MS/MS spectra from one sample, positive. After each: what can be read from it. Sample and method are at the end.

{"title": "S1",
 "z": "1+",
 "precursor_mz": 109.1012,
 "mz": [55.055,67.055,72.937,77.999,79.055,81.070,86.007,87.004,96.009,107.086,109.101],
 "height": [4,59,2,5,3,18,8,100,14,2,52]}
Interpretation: Composition C8H13+; not identified further. This scan alone may not settle the call. RT = 2.5 min

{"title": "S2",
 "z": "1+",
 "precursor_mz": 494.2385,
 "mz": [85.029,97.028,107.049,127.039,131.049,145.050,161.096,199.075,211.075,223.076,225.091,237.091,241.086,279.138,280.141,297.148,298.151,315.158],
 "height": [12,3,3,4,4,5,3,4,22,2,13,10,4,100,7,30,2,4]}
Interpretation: Ion C25H36NO9+, likely [M+NH4]+ of C25H32O9; structure open. Much of the strong signal is not assigned to this ion. RT = 2.3 min

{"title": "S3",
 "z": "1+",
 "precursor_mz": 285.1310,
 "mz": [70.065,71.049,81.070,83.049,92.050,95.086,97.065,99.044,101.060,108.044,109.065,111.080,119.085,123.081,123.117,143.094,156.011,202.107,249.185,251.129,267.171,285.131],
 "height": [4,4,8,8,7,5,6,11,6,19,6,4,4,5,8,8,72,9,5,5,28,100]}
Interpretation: Composition C12H22NaO6+; not identified further. Another ion of the same compound would help confirm this. Much of the strong signal is not assigned to this ion. RT = 2.5 min

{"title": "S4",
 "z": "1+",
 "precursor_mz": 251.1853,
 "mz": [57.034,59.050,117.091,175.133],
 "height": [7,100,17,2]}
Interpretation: [M+H]+ of C12H26O5; best candidate, uncertain: Tetrapropylene glycol, CC(O)COC(C)COC(C)COC(C)CO. Class: Organooxygen compounds. Confidence 0.53. RT = 2.4 min.
Candidates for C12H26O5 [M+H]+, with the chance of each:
- Tetrapropylene glycol, CC(O)COC(C)COC(C)COC(C)CO (53%)
- CC(O)COCC(C)OC(C)COCC(C)O (7%)
- 1-[2-[2-(2-hydroxypropoxy)propoxy]propoxy]propan-2-ol, CC(O)COCC(C)OCC(C)OCC(C)O (6%)
- 3-[3-[3-(3-hydroxypropoxy)propoxy]propoxy]propan-1-ol, OCCCOCCCOCCCOCCCO (4%)
- none of these (30%)
Peak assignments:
- 57.034 C3H5O+
- 59.050 C3H7O+
- 117.091 C6H13O2+

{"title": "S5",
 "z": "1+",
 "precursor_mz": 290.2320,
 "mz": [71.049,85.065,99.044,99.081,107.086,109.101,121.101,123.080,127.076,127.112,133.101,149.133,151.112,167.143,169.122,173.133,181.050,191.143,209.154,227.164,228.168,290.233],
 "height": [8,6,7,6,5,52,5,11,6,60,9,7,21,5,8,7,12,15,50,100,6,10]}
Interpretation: Ion C15H32NO4+, likely [M+NH4]+ of C15H28O4; structure open. Confidence 0.85. RT = 2.5 min.
Peak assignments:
- 71.049 C4H7O+
- 85.065 C5H9O+
- 99.044 C5H7O2+
- 99.081 C6H11O+
- 107.086 C8H11+
- 109.101 C8H13+
- 123.080 C8H11O+
- 127.076 C7H11O2+
- 127.112 C8H15O+
- 133.101 C10H13+
- 149.133 C11H17+
- 151.112 C10H15O+
- 173.133 C13H17+
- 191.143 C13H19O+ (C2H13NO3 lost)
- 209.154 C13H21O2+ (C2H11NO2 lost)
- 227.164 C13H23O3+ (C2H9NO lost)
- 290.233 C15H32NO4+ precursor

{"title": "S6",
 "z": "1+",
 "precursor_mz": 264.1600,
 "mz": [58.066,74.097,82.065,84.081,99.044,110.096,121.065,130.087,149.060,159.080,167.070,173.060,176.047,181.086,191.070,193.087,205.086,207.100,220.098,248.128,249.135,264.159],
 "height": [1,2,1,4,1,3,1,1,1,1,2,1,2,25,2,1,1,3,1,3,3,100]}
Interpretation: Ion C15H22NO3+, likely [M+H]+ of C15H21NO3; structure open. Confidence 0.76. RT = 2.3 min.
Peak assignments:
- 74.097 C4H12N+
- 84.081 C5H10N+
- 99.044 C5H7O2+
- 110.096 C7H12N+
- 121.065 C8H9O+
- 159.080 C11H11O+
- 167.070 C9H11O3+ (C6H11N lost)
- 181.086 C10H13O3+ (C5H9N lost)
- 191.070 C11H11O3+ (C4H11N lost)
- 193.087 C11H13O3+ (C4H9N lost)
- 205.086 C12H13O3+ (C3H9N lost)
- 220.098 C12H14NO3+ (C3H8 lost)
- 248.128 C14H18NO3+ (CH4 lost)
- 249.135 C14H19NO3+•
- 264.159 C15H22NO3+ precursor

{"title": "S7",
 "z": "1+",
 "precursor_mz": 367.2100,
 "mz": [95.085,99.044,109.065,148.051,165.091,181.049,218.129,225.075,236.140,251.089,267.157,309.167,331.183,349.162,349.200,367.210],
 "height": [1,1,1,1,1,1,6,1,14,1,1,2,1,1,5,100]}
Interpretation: [M+Na]+ of C18H32O6; a weak lead is delta14-9-PhytoF, CCC(O)C=CC(O)C1CC(O)C(CCCCCCCC(=O)O)O1 or something close to it. Confidence 0.56. RT = 2.4 min.
Candidates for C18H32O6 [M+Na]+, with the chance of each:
- delta14-9-PhytoF, CCC(O)C=CC(O)C1CC(O)C(CCCCCCCC(=O)O)O1 (14%)
- delta10-13-PhytoF, CCC1OC(C(O)C=CC(O)CCCCCCCC(=O)O)CC1O (6%)
- delta14-10-PhytoF, CCC(O)C=CC1OC(C(O)CCCCCCCC(=O)O)CC1O (6%)
- FA 18:2+4O, CCC(O)C1CC(O)C(C=CC(O)CCCCCCCC(=O)O)O1 (6%)
- CCC(O)C1CC(O)C(CC=CCC(O)CCCCCC(=O)O)O1 (5%)
- none of these (63%)
Peak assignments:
- 95.085 C7H11+
- 99.044 C5H7O2+
- 109.065 C7H9O+
- 165.091 C10H13O2+
- 225.075 C9H14NaO5+
- 251.089 C11H16NaO5+
- 267.157 C13H24NaO4+
- 309.167 C15H26NaO5+ (C3H6O lost)
- 349.200 C18H30NaO5+ (H2O lost)
- 367.210 C18H32NaO6+ precursor

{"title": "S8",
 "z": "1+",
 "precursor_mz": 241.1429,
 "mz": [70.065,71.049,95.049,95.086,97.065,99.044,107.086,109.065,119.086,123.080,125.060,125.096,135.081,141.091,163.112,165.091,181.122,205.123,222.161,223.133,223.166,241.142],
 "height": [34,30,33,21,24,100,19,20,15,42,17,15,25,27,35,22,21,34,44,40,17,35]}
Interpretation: Mass differences fit H2O to 223.133, 2 H2O to 205.123, C2H4O2 to 181.122, C6H10O4 to 95.086. Fragments with one fitting formula: 119.086 C9H11+, 107.086 C8H11+, 95.086 C7H11+, 71.049 C4H7O+, 70.065 C4H8N+. Possible markers: 70.065 (proline immonium). No formula scored well. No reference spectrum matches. RT = 2.3 min

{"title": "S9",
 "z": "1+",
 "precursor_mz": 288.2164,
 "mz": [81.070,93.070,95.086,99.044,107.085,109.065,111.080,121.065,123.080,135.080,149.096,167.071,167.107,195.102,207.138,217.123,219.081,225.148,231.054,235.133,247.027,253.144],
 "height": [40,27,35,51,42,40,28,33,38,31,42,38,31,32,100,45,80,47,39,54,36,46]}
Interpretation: Ion C15H30NO4+, likely [M+NH4]+ of C15H26O4; structure open. This scan alone may not settle the call. Confidence 0.75. RT = 2.3 min.
Peak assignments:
- 81.070 C6H9+
- 93.070 C7H9+
- 95.086 C7H11+
- 99.044 C5H7O2+
- 107.085 C8H11+
- 109.065 C7H9O+
- 111.080 C7H11O+
- 121.065 C8H9O+
- 123.080 C8H11O+
- 135.080 C9H11O+
- 149.096 C10H13O+
- 207.138 C13H19O2+ (C2H11NO2 lost)
- 225.148 C13H21O3+ (C2H9NO lost)

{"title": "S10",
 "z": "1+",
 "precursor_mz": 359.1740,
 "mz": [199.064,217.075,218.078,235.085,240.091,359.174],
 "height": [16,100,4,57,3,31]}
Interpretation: Reads as metal adduct ion. Confidence 0.77. RT = 2.3 min

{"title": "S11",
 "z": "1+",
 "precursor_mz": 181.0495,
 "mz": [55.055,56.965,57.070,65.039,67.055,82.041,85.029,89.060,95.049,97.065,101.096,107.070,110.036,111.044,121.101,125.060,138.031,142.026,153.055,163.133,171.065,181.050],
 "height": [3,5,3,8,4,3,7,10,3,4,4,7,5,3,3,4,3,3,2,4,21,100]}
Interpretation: [M+H-H2O]+ of C9H10O5; best candidate, uncertain: Syringic acid, COc1cc(C(=O)O)cc(OC)c1O. RT = 2.5 min

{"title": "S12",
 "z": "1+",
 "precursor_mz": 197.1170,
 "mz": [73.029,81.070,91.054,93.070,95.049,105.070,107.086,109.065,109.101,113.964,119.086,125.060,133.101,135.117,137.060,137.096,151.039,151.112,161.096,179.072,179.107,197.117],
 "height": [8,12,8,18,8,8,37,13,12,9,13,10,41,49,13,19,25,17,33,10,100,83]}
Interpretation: Likely Loliolide, CC1(C)CC(O)CC2(C)OC(=O)C=C12 (C11H16O3, [M+H]+). Confidence 0.82. RT = 2.6 min.
Candidates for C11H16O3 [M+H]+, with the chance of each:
- Loliolide, CC1(C)CC(O)CC2(C)OC(=O)C=C12 (82%)
- none of these (18%)
Peak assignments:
- 73.029 C3H5O2+
- 81.070 C6H9+
- 91.054 C7H7+
- 93.070 C7H9+
- 95.049 C6H7O+
- 105.070 C8H9+ (C3H8O3 lost)
- 107.086 C8H11+ (C3H6O3 lost)
- 109.065 C7H9O+ (C4H8O2 lost)
- 109.101 C8H13+ (C3H4O3 lost)
- 119.086 C9H11+ (C2H6O3 lost)
- 125.060 C7H9O2+ (C4H8O lost)
- 133.101 C10H13+ (CH2O2 + H2O lost)
- 135.117 C10H15+ (CH2O3 lost)
- 137.060 C8H9O2+ (C3H8O lost)
- 137.096 C9H13O+ (C2H4O2 lost)
- 151.112 C10H15O+ (CH2O2 lost)
- 161.096 C11H13O+ (2 H2O lost)
- 179.107 C11H15O2+ (H2O lost)
- 197.117 C11H17O3+ precursor

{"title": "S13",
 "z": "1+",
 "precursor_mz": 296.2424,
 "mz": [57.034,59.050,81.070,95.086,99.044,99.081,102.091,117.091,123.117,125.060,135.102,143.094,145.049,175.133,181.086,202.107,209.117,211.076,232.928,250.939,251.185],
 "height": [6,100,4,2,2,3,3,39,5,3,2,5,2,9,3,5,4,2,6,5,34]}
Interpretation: Ion C14H34NO5+, likely [M+NH4]+ of C14H30O5; structure open. Confidence 0.70. RT = 2.4 min.
Candidates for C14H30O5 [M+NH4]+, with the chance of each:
- CCOCC(C)OCC(C)OCC(C)OCC(C)O (39%)
- 2-[2-[2-(2-ethoxypropoxy)propoxy]propoxy]propan-1-ol, CCOC(C)COC(C)COC(C)COC(C)CO (23%)
- none of these (38%)
Peak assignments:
- 57.034 C3H5O+
- 59.050 C3H7O+
- 81.070 C6H9+
- 117.091 C6H13O2+
- 123.117 C9H15+
- 251.185 C12H27O5+ (C2H7N lost)

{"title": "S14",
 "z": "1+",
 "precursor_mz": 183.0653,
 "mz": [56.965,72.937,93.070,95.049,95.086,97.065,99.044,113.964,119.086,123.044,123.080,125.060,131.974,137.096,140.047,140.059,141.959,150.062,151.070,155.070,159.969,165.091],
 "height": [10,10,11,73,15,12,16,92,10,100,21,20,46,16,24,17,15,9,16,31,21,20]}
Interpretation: [M+H]+ of C9H10O4; a weak lead is Syringaldehyde, COc1cc(C=O)cc(OC)c1O or something close to it. Confidence 0.54. RT = 2.4 min.
Candidates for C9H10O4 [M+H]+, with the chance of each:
- Syringaldehyde, COc1cc(C=O)cc(OC)c1O (10%)
- none of these (90%)
Peak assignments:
- 93.070 C7H9+ (C2H2O4 lost)
- 95.049 C6H7O+ (C3H4O3 lost)
- 95.086 C7H11+ (C2O4 lost)
- 97.065 C6H9O+ (C3H2O3 lost)
- 99.044 C5H7O2+ (C4H4O2 lost)
- 123.044 C7H7O2+ (C2H4O2 lost)
- 125.060 C7H9O2+ (C2H2O2 lost)
- 140.047 C7H8O3+•
- 155.070 C8H11O3+ (CO lost)

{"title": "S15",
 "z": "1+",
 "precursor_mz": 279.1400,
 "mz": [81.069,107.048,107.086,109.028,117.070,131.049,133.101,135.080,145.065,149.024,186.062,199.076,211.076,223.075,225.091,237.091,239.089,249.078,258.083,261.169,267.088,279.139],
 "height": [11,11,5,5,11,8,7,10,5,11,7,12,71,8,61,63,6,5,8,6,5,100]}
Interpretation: Ion C19H19O2+, likely [M+H]+ of C19H18O2; structure open. Confidence 0.87. RT = 2.3 min.
Candidates, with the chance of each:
- Oc1ccc2cc1Oc1ccc(cc1)CCC=CC=CC2 as [M+H]+ (30%)
- Oc1ccc2cc1Oc1ccc(cc1)CCC=CC(O)CC2 as [M+H-H2O]+ (5%)
- none of these (65%)
Peak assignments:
- 107.086 C8H11+
- 109.028 C6H5O2+
- 117.070 C9H9+
- 131.049 C9H7O+
- 133.101 C10H13+
- 135.080 C9H11O+
- 145.065 C10H9O+
- 199.076 C13H11O2+ (C6H8 lost)
- 211.076 C14H11O2+ (C5H8 lost)
- 223.075 C15H11O2+ (C4H8 lost)
- 225.091 C15H13O2+ (C4H6 lost)
- 237.091 C16H13O2+ (C3H6 lost)
- 279.139 C19H19O2+ precursor

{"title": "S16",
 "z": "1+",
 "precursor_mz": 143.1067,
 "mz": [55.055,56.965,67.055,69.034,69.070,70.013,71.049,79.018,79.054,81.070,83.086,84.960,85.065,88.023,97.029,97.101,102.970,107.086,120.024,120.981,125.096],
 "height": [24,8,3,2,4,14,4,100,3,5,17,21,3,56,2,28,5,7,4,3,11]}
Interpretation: Ion C8H15O2+, likely [M+H]+ of C8H14O2; structure open. Much of the strong signal is not assigned to this ion. RT = 2.4 min

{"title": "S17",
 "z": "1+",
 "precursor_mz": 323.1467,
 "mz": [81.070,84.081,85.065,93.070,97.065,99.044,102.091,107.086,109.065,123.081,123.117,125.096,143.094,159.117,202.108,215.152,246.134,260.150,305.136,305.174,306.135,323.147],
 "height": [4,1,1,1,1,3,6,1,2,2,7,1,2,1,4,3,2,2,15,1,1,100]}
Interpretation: Ion C15H24NaO6+, likely [M+Na]+ of C15H24O6; structure open. This scan alone may not settle the call. Confidence 0.71. RT = 2.4 min.
Peak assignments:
- 81.070 C6H9+
- 85.065 C5H9O+
- 93.070 C7H9+
- 97.065 C6H9O+
- 99.044 C5H7O2+
- 107.086 C8H11+
- 109.065 C7H9O+
- 123.081 C8H11O+
- 123.117 C9H15+
- 125.096 C8H13O+
- 159.117 C12H15+
- 305.136 C15H22NaO5+ (H2O lost)
- 323.147 C15H24NaO6+ precursor

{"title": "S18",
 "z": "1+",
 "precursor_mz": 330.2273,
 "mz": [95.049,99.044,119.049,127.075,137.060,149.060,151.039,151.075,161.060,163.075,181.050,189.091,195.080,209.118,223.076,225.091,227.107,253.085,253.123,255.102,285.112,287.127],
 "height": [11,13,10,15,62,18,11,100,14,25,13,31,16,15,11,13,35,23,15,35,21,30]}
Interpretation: Best ion formula, uncertain: C17H32NO5+. Confidence 0.67. RT = 2.4 min.
Peak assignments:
- 95.049 C6H7O+
- 99.044 C5H7O2+
- 119.049 C8H7O+
- 127.075 C7H11O2+
- 137.060 C8H9O2+
- 149.060 C9H9O2+
- 151.039 C8H7O3+
- 151.075 C9H11O2+
- 161.060 C10H9O2+
- 163.075 C10H11O2+
- 181.050 C9H9O4+

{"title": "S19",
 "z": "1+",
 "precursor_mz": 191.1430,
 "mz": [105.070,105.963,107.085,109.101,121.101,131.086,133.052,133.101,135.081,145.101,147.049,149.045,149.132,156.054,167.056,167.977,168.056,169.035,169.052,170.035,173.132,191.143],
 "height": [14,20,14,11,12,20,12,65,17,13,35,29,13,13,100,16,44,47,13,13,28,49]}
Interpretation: Composition C13H19O+; not identified further. Much of the strong signal is not assigned to this ion. RT = 2.5 min

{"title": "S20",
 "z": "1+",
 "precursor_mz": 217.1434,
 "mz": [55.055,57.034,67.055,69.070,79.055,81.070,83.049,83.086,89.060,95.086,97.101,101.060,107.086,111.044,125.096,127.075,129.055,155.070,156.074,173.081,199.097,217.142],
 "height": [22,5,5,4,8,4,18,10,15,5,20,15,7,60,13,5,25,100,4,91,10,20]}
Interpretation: Tentatively the lipid MG 8:1 (C11H20O4, [M+H]+). Confidence 0.56. RT = 2.3 min.
Peak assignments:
- 55.055 C4H7+
- 57.034 C3H5O+
- 67.055 C5H7+
- 69.070 C5H9+
- 79.055 C6H7+
- 81.070 C6H9+
- 83.049 C5H7O+
- 83.086 C6H11+
- 89.060 C4H9O2+
- 95.086 C7H11+
- 97.101 C7H13+
- 101.060 C5H9O2+
- 107.086 C8H11+
- 111.044 C6H7O2+
- 125.096 C8H13O+ (C3H8O3 lost)
- 127.075 C7H11O2+ (C4H10O2 lost)
- 129.055 C6H9O3+ (C5H12O lost)
- 155.070 C8H11O3+ (C3H10O lost)
- 173.081 C8H13O4+ (C3H8 lost)
- 217.142 C11H21O4+ precursor

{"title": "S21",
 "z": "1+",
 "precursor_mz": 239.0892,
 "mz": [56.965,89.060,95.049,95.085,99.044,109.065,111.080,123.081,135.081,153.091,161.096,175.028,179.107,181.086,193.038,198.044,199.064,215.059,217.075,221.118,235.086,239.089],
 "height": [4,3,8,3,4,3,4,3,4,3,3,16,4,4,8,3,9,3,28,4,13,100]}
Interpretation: Best ion formula, uncertain: C10H16NaO5+. Another ion of the same compound would help confirm this. RT = 2.3 min

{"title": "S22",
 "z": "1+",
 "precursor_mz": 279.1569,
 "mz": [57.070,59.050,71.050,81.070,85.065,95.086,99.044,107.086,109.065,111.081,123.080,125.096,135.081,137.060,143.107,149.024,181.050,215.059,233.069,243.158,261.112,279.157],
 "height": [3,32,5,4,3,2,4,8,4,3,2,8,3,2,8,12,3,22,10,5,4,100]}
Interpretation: Ion C14H24NaO4+, likely [M+Na]+ of C14H24O4; structure open. Confidence 0.80. RT = 2.4 min.
Peak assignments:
- 57.070 C4H9+
- 59.050 C3H7O+
- 71.050 C4H7O+
- 81.070 C6H9+
- 85.065 C5H9O+
- 95.086 C7H11+
- 99.044 C5H7O2+
- 107.086 C8H11+
- 109.065 C7H9O+
- 111.081 C7H11O+
- 123.080 C8H11O+
- 125.096 C8H13O+
- 135.081 C9H11O+
- 137.060 C8H9O2+
- 143.107 C8H15O2+
- 279.157 C14H24NaO4+ precursor

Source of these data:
Source: Homo sapiens
Instrument: Q Exactive
Preparation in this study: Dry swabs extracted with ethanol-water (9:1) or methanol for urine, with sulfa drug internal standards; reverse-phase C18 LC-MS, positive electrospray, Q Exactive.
Extract: ethanol-water (9:1)
Clinical group: healthy
Material: arm skin
Method: C18 positive ESI, Q Exactive
Study: Amerindians UrbanizationGradient
Repository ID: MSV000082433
